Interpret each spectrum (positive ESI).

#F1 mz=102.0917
MAJOR (above 30% of base peak): 59.0500 [C3H7O+ (C2H5N lost)] | MODERATE (10-30%): 53.0031; 60.0452 [C2H6NO+ (C3H6 lost)]; 61.0292 | MINOR (below 10%): 58.0659; 60.0533; 74.0971 [C4H12N+ (CO lost)]; 84.0814; 92.0188; 102.0918 [C5H12NO+ precursor]
Annotation: Best ion formula, uncertain: C5H12NO+. Observed at 15.0 min.

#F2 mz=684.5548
MAJOR (above 30% of base peak): 67.0549 [C5H7+]; 81.0704 [C6H9+]; 95.0859 [C7H11+]; 337.2732 | MODERATE (10-30%): 69.0705 [C5H9+]; 79.0548 [C6H7+]; 83.0861 [C6H11+]; 91.0545 [C7H7+]; 93.0704 [C7H9+]; 105.0700 [C8H9+]; 107.0858 [C8H11+]; 109.1014 [C8H13+]; 133.1009 [C10H13+]; 313.2520; 338.2770; 387.2881 | MINOR (below 10%): 57.0343 [C3H5O+]; 119.0855 [C9H11+]; 121.1012 [C9H13+]; 131.0855 [C10H11+]; 295.2414; 339.2889
Annotation: Ion formula C43H74NO5+; adduct and structure open. Likely class: Glycerolipids. Observed at 15.1 min.

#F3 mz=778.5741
MAJOR (above 30% of base peak): 57.0707 [C4H9+]; 67.0549 [C5H7+]; 71.0862 [C5H11+]; 79.0549 [C6H7+]; 81.0705 [C6H9+]; 85.1017 [C6H13+]; 91.0546 [C7H7+]; 93.0703 [C7H9+]; 95.0859 [C7H11+]; 105.0702 [C8H9+]; 184.0732 [C5H15NO4P+]; 361.2734; 387.2889; 392.2923 [C20H43NO4P+]; 418.3078 [C26H42O4+•]; 637.5549 | MODERATE (10-30%): 57.0343 [C3H5O+]; 69.0705 [C5H9+]; 107.0859 [C8H11+]; 119.0856 [C9H11+]; 131.0856 [C10H11+]; 638.5576
Annotation: Ion formula C45H81NO7P+; adduct and structure open. Likely class: Glycerophospholipids. Observed at 15.2 min.

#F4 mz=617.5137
MAJOR (above 30% of base peak): 81.0705 [C6H9+]; 95.0859 [C7H11+]; 617.5135 [C39H69O5+ precursor] | MODERATE (10-30%): 67.0549 [C5H7+]; 69.0706 [C5H9+]; 79.0549 [C6H7+]; 83.0861 [C6H11+]; 93.0704 [C7H9+]; 107.0858 [C8H11+]; 109.1014 [C8H13+]; 119.0858 [C9H11+]; 121.1013 [C9H13+]; 135.1168 [C10H15+]; 599.5042 [C39H67O4+ (H2O lost)] | MINOR (below 10%): 97.1016 [C7H13+]; 105.0702 [C8H9+]; 123.1169 [C9H15+]; 133.1013 [C10H13+]; 145.1007 [C11H13+]; 149.1323 [C11H17+]; 261.2210; 339.2899 [C21H39O3+]
Annotation: Best ion formula, uncertain: C39H69O5+. Observed at 15.0 min.

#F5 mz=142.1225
MAJOR (above 30% of base peak): 58.0659 [C3H8N+ (C5H8O lost)]; 84.0813 [C5H10N+ (C3H6O lost)]; 142.1226 [C8H16NO+ precursor] | MINOR (below 10%): 60.0451; 71.0611; 72.0450 [C3H6NO+ (C5H10 lost)]; 83.0496 [C5H7O+ (C3H9N lost)]; 92.0218
Annotation: C8H16NO+; most likely C8H15NO as [M+H]+. No structure assigned. Observed at 15.1 min.

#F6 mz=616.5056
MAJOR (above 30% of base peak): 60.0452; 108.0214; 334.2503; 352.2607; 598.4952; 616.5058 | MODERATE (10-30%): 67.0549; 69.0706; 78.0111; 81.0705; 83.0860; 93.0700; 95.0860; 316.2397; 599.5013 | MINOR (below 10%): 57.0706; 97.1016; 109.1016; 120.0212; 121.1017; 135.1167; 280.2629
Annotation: Fragments with one fitting formula: 135.1167 C10H15+, 121.1017 C9H13+, 109.1016 C8H13+, 97.1016 C7H13+, 95.0860 C7H11+, 93.0700 C7H9+, 83.0860 C6H11+, 81.0705 C6H9+, 69.0706 C5H9+, 67.0549 C5H7+. Formula candidates: C37H66N3O4+, score 0.13. Observed at 15.2 min.

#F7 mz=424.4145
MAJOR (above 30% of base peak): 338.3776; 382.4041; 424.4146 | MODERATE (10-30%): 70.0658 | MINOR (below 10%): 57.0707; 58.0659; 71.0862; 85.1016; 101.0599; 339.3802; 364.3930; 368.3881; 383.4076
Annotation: Best ion formula, uncertain: C27H54NO2+. Observed at 15.1 min.

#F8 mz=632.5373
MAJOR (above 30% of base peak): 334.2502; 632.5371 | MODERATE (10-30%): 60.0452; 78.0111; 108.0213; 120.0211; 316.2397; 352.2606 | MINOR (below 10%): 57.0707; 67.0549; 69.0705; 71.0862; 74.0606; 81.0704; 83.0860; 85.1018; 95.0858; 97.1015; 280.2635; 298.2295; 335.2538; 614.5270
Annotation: Fragments with one fitting formula: 97.1015 C7H13+, 95.0858 C7H11+, 85.1018 C6H13+, 83.0860 C6H11+, 81.0704 C6H9+, 74.0606 C3H8NO+, 71.0862 C5H11+, 69.0705 C5H9+, 67.0549 C5H7+. Observed at 15.2 min.

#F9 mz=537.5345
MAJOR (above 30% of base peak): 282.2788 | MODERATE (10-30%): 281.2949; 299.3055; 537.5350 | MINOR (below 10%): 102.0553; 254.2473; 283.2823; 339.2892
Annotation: Ion formula C34H69N2O2+; adduct and structure open. Observed at 15.1 min.

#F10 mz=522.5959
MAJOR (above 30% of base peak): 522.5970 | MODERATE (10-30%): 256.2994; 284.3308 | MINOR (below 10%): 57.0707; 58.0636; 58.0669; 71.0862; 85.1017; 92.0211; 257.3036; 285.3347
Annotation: Fragments with one fitting formula: 85.1017 C6H13+, 71.0862 C5H11+. Observed at 15.1 min.

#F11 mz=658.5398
MAJOR (above 30% of base peak): 313.2734 | MODERATE (10-30%): 57.0707 [C4H9+]; 67.0549 [C5H7+]; 69.0705 [C5H9+]; 71.0863 [C5H11+]; 79.0548 [C6H7+]; 81.0705 [C6H9+]; 83.0860 [C6H11+]; 85.1017 [C6H13+]; 91.0546 [C7H7+]; 93.0703 [C7H9+]; 95.0860 [C7H11+]; 311.2366; 385.2738 [C25H37O3+] | MINOR (below 10%): 105.0702 [C8H9+]; 109.1015 [C8H13+]; 117.0702 [C9H9+]; 131.0856 [C10H11+]; 145.1010 [C11H13+]; 159.1167 [C12H15+]; 293.2256; 314.2758
Annotation: Ion formula C41H72NO5+; adduct and structure open. Likely class: Glycerolipids. Observed at 15.1 min.

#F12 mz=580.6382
MAJOR (above 30% of base peak): 580.6387 [C39H82NO+ precursor] | MODERATE (10-30%): 562.6340 | MINOR (below 10%): 55.0552 [C4H7+]; 57.0706 [C4H9+]; 58.0658 [C3H8N+]; 69.0707 [C5H9+]; 71.0863 [C5H11+]; 81.0705 [C6H9+]; 83.0861 [C6H11+]; 85.1016 [C6H13+]; 92.0206; 95.0860 [C7H11+]; 97.1019 [C7H13+]; 109.1016 [C8H13+]; 111.1174 [C8H15+]; 224.2074; 277.9884; 282.2807; 296.3309; 324.3617; 336.2055; 340.3952 [C23H50N+]
Annotation: C39H82NO+; most likely C39H81NO as [M+H]+. No structure assigned. Observed at 15.2 min.

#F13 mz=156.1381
MAJOR (above 30% of base peak): 58.0659 [C3H8N+ (C6H10O lost)]; 98.0969 [C6H12N+ (C3H6O lost)]; 156.1382 [C9H18NO+ precursor] | MINOR (below 10%): 70.0657; 81.0701; 92.0209; 96.0814 [C6H10N+ (C3H8O lost)]
Annotation: Tentatively Triacetonamine, CC1(C)CC(=O)CC(C)(C)N1 (C9H17NO, [M+H]+). Observed at 15.2 min.
Chance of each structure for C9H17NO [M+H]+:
- 66% Triacetonamine, CC1(C)CC(=O)CC(C)(C)N1
- 34% other

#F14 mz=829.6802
MAJOR (above 30% of base peak): 184.0732 [C5H15NO4P+] | MODERATE (10-30%): 86.0969 [C5H12N+]; 124.9998 [C2H6O4P+] | MINOR (below 10%): 60.0815; 829.6767 [C47H94N2O7P+ precursor]
Annotation: Best ion formula, uncertain: C47H94N2O7P+. Observed at 15.0 min.

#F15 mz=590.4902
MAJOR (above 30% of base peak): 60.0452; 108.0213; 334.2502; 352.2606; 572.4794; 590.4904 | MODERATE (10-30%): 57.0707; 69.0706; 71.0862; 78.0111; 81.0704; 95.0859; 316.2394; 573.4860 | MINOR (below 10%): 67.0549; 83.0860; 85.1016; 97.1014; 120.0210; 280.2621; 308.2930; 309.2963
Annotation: Formula candidates: C35H64N3O4+, score 0.59. The first would be C35H63N3O4 as [M+H]+. If C35H64N3O4+: fragments: 572.4794 C35H62N3O3+, 352.2606 C19H34N3O3+, 334.2502 C19H32N3O2+, 316.2394 C19H30N3O+, 97.1014 C7H13+, 95.0859 C7H11+, 85.1016 C6H13+, 83.0860 C6H11+, 81.0704 C6H9+, 71.0862 C5H11+, 69.0706 C5H9+, 67.0549 C5H7+, 60.0452 C2H6NO+, 57.0707 C4H9+. Observed at 15.1 min.

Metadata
Organism: Homo sapiens
Instrument: Q-Exactive MS
Study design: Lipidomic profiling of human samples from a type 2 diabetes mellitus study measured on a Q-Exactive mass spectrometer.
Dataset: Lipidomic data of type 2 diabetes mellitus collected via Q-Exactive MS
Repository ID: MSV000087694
